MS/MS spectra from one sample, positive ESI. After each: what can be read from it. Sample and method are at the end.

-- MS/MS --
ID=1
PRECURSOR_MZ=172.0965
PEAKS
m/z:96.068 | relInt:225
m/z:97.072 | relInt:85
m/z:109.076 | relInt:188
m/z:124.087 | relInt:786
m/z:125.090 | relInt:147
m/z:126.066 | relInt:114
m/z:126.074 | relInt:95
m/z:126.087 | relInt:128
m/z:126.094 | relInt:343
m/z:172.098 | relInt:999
Ion formula C8H14NO3+; adduct and structure open. Possibly formed in the source. Collision energy 30.

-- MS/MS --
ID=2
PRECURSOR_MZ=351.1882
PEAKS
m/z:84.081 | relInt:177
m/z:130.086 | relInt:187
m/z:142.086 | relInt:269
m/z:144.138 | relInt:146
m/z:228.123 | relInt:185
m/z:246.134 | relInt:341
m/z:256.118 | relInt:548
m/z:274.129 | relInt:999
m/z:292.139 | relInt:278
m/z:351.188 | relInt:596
Small ions: 144.138 C8H18NO+, 142.086 C7H12NO2+, 130.086 C6H12NO2+, 84.081 C5H10N+. Collision energy 30.

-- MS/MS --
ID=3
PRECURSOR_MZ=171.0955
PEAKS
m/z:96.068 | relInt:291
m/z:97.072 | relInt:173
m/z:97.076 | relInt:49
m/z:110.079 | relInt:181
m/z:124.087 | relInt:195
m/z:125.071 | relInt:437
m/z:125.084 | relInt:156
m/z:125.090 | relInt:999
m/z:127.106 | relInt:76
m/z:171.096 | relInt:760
Ion formula C7H12N3O2+; adduct and structure open. What was isolated is the M+1 isotope of that ion. Collision energy 30.

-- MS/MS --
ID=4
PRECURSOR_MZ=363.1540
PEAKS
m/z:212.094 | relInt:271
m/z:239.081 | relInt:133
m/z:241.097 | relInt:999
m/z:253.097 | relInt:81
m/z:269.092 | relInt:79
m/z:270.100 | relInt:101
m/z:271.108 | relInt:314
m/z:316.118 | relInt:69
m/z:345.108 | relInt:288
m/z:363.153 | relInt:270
Formula candidates: C18H23N2O6+ 0.40. Collision energy 30.

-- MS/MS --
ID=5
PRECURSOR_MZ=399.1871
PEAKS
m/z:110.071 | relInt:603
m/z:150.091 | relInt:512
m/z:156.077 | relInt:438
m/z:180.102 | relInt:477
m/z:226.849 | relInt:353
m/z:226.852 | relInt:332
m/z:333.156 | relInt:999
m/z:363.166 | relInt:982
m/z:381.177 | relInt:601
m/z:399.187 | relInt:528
Likely formula C17H26N4O7 ([M+H]+, ion C17H27N4O7+). Likely class: Carboxylic acids and derivatives. (p = 0.82). Collision energy 30.
Annotated peaks: 399.187 precursor | 381.177 C17H25N4O6+ (loss of H2O) | 363.166 C17H23N4O5+ (loss of 2 H2O) | 333.156 C16H21N4O4+ (loss of CH6O3) | 180.102 C10H14NO2+ | 156.077 C6H10N3O2+ | 150.091 C9H12NO+ | 110.071 C5H8N3+

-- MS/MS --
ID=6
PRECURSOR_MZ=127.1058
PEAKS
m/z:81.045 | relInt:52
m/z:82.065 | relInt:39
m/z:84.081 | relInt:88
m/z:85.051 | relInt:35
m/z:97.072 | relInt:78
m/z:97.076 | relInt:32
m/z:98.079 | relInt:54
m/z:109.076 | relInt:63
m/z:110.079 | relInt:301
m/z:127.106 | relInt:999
Precursor loses NH3 to 110.079. Collision energy 30.

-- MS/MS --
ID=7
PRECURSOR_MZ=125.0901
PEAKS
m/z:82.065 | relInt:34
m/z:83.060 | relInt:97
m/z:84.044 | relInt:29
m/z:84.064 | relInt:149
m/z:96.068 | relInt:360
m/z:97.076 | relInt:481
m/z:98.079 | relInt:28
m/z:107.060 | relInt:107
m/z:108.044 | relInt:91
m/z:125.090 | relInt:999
Ion formula C6H10N3+; adduct and structure open. What was isolated is the M+1 isotope of that ion. (p = 0.98). Collision energy 30.

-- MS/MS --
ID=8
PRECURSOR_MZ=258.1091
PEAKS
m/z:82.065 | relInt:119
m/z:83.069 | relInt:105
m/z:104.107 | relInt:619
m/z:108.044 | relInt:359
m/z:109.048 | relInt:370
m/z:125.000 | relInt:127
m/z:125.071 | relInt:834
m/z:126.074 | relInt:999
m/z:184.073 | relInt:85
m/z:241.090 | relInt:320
Small ions: 125.071 C6H9N2O+, 108.044 C6H6NO+, 104.107 C5H14NO+, 82.065 C5H8N+. Collision energy 30.

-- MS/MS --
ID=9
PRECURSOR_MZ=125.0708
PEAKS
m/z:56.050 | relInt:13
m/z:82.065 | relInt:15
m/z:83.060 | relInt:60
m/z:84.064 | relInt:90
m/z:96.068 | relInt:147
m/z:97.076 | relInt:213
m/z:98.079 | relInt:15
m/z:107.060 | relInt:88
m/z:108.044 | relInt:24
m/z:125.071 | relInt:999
Likely formula C6H8N2O ([M+H]+, ion C6H9N2O+). (p = 0.86). Collision energy 30.
Annotated peaks: 125.071 precursor | 108.044 C6H6NO+ (loss of NH3) | 107.060 C6H7N2+ (loss of H2O) | 97.076 C5H9N2+ (loss of CO) | 83.060 C4H7N2+ (loss of C2H2O) | 82.065 C5H8N+ (loss of HNCO) | 56.050 C3H6N+ (loss of C3H3NO)

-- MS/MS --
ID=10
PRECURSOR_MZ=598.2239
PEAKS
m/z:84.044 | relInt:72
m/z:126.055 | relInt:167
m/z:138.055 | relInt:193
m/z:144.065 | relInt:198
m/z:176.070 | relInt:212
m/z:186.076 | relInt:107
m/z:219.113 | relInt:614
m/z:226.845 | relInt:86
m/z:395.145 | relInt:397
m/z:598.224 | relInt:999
Precursor loses C8H13NO5 to 395.145. Small ions: 144.065 C6H10NO3+, 138.055 C7H8NO2+, 126.055 C6H8NO2+, 84.044 C4H6NO+. Formula candidates: C26H36N3O13+ 0.37. Collision energy 30.

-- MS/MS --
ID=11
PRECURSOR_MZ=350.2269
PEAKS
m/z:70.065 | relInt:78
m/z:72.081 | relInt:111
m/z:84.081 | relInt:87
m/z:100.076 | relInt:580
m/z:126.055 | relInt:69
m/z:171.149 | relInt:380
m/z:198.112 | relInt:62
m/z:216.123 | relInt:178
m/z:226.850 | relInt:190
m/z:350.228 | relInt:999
Likely formula C15H31N3O6 ([M+H]+, ion C15H32N3O6+). (p = 0.73). Collision energy 30.
Annotated peaks: 350.228 precursor | 216.123 C10H18NO4+ | 171.149 C9H19N2O+ | 126.055 C6H8NO2+ | 100.076 C5H10NO+ | 84.081 C5H10N+ | 72.081 C4H10N+ | 70.065 C4H8N+

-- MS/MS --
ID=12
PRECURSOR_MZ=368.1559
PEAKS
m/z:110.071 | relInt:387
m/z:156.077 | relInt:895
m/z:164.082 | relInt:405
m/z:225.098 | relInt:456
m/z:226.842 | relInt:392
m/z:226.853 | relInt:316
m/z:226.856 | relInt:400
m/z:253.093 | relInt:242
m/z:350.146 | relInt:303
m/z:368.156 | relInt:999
Precursor loses H2O to 350.146. Formula candidates: C15H22N5O6+ 0.72. If right, neutral C15H21N5O6, [M+H]+. If C15H22N5O6+: assigned ions: 350.146 C15H20N5O5+, 253.093 C10H13N4O4+, 225.098 C9H13N4O3+, 164.082 C8H10N3O+, 156.077 C6H10N3O2+, 110.071 C5H8N3+. Collision energy 30.

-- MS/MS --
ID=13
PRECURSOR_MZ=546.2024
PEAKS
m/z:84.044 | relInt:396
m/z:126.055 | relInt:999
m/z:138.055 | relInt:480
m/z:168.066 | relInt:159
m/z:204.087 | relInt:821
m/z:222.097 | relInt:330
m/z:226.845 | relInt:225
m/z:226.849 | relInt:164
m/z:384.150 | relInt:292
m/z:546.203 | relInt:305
[M+H]+ of C20H35NO16; a weak lead is beta-Galp-(1->4)-Glcp-(1->3)-GalpNAc, CC(=O)NC1C(O)OC(CO)C(O)C1OC1OC(CO)C(OC2OC(CO)C(O)C(O)C2O)C(O)C1O or something close to it. Likely class: Organooxygen compounds. (p = 0.51). Collision energy 30.
Annotated peaks: 546.203 precursor | 384.150 C14H26NO11+ | 222.097 C8H16NO6+ | 204.087 C8H14NO5+ | 168.066 C8H10NO3+ | 138.055 C7H8NO2+ | 126.055 C6H8NO2+ | 84.044 C4H6NO+

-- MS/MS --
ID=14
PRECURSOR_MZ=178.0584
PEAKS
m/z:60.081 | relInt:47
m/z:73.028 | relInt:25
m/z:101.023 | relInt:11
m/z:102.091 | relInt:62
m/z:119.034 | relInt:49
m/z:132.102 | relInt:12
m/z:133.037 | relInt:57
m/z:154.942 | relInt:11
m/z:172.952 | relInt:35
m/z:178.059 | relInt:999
Ion formula C6H9N3NaO2+; adduct and structure open. Another ion of the same compound would help confirm this. Collision energy 30.

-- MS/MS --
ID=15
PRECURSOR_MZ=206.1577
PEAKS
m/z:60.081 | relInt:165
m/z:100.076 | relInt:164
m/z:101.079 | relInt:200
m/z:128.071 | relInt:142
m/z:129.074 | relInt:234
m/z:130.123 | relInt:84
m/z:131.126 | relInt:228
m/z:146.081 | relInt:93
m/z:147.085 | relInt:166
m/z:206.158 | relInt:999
Ion formula C9H21N2O3+; adduct and structure open. What was isolated is the M+1 isotope of that ion. Collision energy 30.
